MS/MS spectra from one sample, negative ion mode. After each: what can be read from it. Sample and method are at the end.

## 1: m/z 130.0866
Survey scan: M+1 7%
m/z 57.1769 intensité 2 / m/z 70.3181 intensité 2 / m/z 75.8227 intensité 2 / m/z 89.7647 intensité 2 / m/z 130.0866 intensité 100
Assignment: Best ion formula, uncertain: C6H12NO2-. A better scan would help confirm this. RT = 143 s CE 57.

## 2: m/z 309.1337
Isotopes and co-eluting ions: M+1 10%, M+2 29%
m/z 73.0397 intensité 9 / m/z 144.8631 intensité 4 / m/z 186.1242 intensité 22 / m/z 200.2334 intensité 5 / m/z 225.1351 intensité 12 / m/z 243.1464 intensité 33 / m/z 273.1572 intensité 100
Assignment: Likely formula C11H22N4O4 ([M+Cl]-, ion C11H22ClN4O4-). Estimated probability 0.72. RT = 143 s CE 57.
Fragment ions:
  73.0397 C2H5N2O-
  186.1242 C8H16N3O2-
  243.1464 C10H19N4O3- (loss of CH3ClO)
  273.1572 C11H21N4O4- (loss of HCl)
Chance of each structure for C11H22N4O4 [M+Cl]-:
  0.15 CC(C)CC(NC(=O)C(N)CO)C(=O)NCC(N)=O
  0.06 CCC(C)C(NC(=O)C(N)CO)C(=O)NCC(N)=O (in silico)
  0.79 other

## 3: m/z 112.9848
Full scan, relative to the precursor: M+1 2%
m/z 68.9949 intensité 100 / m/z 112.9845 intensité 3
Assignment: Likely Trifluoroacetic acid, O=C(O)C(F)(F)F (C2HF3O2, [M-H]-). Class: Carboxylic acids and derivatives. Estimated probability 0.77. RT = 143 s CE 57.
Fragment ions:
  68.9949 CF3- (loss of CO2)
  112.9845 precursor
Chance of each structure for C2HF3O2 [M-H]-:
  0.77 Trifluoroacetic acid, O=C(O)C(F)(F)F
  0.23 other

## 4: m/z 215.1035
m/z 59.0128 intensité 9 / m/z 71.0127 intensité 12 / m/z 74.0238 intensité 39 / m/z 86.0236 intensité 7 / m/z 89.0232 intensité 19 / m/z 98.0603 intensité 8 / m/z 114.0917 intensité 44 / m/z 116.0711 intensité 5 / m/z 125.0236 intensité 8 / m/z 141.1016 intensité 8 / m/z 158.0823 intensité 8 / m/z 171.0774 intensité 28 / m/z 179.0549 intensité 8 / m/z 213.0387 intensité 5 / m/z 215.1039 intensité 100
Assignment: Likely formula C9H16N2O4 ([M-H]-, ion C9H15N2O4-). Estimated probability 0.88. The spectrum may be mixed. RT = 144 s CE 57.
Fragment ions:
  59.0128 C2H3O2-
  71.0127 C3H3O2-
  74.0238 C2H4NO2-
  86.0236 C3H4NO2-
  89.0232 C3H5O3-
  98.0603 C5H8NO-
  114.0917 C6H12NO-
  116.0711 C5H10NO2- (loss of C4H5NO2)
  125.0236 C6H5O3- (loss of C3H10N2O)
  141.1016 C7H13N2O- (loss of C2H2O3)
  158.0823 C7H12NO3- (loss of C2H3NO)
  171.0774 C7H11N2O3- (loss of C2H4O)
  215.1039 precursor

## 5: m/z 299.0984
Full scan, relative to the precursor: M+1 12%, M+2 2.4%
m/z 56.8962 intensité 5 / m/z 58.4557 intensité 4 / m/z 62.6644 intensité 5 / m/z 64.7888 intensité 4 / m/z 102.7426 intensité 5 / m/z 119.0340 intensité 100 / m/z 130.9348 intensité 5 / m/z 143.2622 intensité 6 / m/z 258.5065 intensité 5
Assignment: Best ion formula, uncertain: C10H19O10-. Estimated probability 0.54. RT = 144 s CE 57.
Fragment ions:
  119.0340 C4H7O4-
Chance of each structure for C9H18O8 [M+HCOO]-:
  0.28 OCC(O)COC1OC(CO)C(O)C(O)C1O
  0.72 other

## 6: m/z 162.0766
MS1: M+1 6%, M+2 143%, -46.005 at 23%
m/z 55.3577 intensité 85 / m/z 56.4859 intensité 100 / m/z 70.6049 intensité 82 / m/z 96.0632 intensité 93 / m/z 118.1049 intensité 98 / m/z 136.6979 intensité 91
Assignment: Best ion formula, uncertain: C6H12NO4-. This ion alone may not settle the call. Some main peaks are unassigned, so the spectrum may be mixed. RT = 144 s CE 57.

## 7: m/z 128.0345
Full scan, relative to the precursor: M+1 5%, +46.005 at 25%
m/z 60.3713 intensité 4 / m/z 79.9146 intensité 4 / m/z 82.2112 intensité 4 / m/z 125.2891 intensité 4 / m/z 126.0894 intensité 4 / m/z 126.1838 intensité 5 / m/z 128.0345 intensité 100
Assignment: Best ion formula, uncertain: C5H6NO3-. A better scan would help confirm this. RT = 144 s CE 57.

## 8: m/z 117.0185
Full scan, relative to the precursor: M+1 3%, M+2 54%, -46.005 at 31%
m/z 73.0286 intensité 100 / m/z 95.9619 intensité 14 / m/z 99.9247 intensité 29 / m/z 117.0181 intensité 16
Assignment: The ion is C4H5O4-. A better scan would help confirm this. Estimated probability 0.96. RT = 144 s CE 57.
Fragment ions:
  73.0286 C3H5O2- (loss of CO2)
  117.0181 precursor

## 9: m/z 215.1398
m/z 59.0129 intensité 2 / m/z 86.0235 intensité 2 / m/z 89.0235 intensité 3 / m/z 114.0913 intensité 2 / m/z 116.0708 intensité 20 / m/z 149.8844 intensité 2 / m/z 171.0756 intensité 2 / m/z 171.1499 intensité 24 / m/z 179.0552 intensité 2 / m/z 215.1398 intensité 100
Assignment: Tentatively Valylvaline, CC(C)C(N)C(=O)NC(C(=O)O)C(C)C or a related isomer (C10H20N2O3, [M-H]-). Class: Carboxylic acids and derivatives. Estimated probability 0.53. The spectrum may be mixed. RT = 144 s CE 57.
Fragment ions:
  59.0129 C2H3O2-
  86.0235 C3H4NO2-
  89.0235 C3H5O3-
  114.0913 C6H12NO-
  116.0708 C5H10NO2- (loss of C5H9NO)
  171.0756 C7H11N2O3- (loss of C3H8)
  171.1499 C9H19N2O- (loss of CO2)
  215.1398 precursor
Chance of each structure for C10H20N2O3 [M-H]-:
  0.53 Valylvaline, CC(C)C(N)C(=O)NC(C(=O)O)C(C)C
  0.08 2-(5-aminopentanoylamino)-3-methylbutanoic acid, CC(C)C(NC(=O)CCCCN)C(=O)O
  0.03 3-methyl-2-[[2-(propan-2-ylamino)acetyl]amino]butanoic acid, CC(C)NCC(=O)NC(C(=O)O)C(C)C
  0.36 other

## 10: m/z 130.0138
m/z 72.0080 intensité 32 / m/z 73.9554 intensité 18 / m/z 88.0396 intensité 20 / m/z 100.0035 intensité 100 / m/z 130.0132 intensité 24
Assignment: Likely formula C4H5NO4 ([M-H]-, ion C4H4NO4-). Estimated probability 0.85. The spectrum may be mixed. RT = 145 s CE 57.
Fragment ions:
  72.0080 C2H2NO2- (loss of C2H2O2)
  100.0035 C3H2NO3- (loss of CH2O)
  130.0132 precursor

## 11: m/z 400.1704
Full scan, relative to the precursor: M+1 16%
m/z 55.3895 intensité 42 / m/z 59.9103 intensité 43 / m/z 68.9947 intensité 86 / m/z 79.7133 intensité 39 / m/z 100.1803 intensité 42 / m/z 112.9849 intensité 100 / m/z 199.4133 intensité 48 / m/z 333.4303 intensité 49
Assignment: The ion is C15H25F3N3O6-. This ion alone may not settle the call. Some main peaks are unassigned, so the spectrum may be mixed. RT = 145 s CE 57.

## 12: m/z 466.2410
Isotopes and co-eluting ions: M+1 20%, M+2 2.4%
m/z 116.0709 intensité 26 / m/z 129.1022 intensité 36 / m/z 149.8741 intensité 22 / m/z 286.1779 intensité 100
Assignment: Best ion formula, uncertain: C17H41NO11P-. This ion alone may not settle the call. Estimated probability 0.72. RT = 146 s CE 57.
Fragment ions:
  116.0709 C5H10NO2-
  286.1779 C11H29NO5P-

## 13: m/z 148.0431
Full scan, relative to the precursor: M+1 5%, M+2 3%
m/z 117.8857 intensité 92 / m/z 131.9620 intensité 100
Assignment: Best ion formula, uncertain: C5H10NO2S-. A better scan would help confirm this. Some main peaks are unassigned, so the spectrum may be mixed. RT = 146 s CE 57.

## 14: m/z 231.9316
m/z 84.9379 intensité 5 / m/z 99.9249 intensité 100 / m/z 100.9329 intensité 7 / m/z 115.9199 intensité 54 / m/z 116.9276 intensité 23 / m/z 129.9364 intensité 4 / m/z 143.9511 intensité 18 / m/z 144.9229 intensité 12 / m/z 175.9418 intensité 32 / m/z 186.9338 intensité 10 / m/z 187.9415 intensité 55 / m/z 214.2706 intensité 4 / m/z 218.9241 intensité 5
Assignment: Reads as inorganic or metal-containing ion. Estimated probability 0.80. RT = 147 s CE 57.

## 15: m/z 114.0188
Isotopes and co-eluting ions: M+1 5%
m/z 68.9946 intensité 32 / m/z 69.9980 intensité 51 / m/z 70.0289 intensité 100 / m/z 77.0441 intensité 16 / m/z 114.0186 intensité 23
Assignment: Likely formula C4H5NO3 ([M-H]-, ion C4H4NO3-). Estimated probability 0.81. RT = 147 s CE 57.
Fragment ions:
  70.0289 C3H4NO- (loss of CO2)
  114.0186 precursor
Chance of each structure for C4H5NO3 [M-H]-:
  0.37 Maleamic acid, NC(=O)C=CC(=O)O
  0.05 4-hydroxyiminobut-2-enoic acid, O=C(O)C=CC=NO
  0.05 4-oxoazetidine-2-carboxylic acid, O=C1CC(C(=O)O)N1
  0.53 other

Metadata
Instrument: Thermo Q Exactive HF hybrid Orbitrap
Sample: run type: pooled QC; chromatography: HILIC; ACQUITY UPLC BEH Amide (150 x 2.1mm,1.7um); material: Media; sample source: bacterial growth media; factor: Pool
Study: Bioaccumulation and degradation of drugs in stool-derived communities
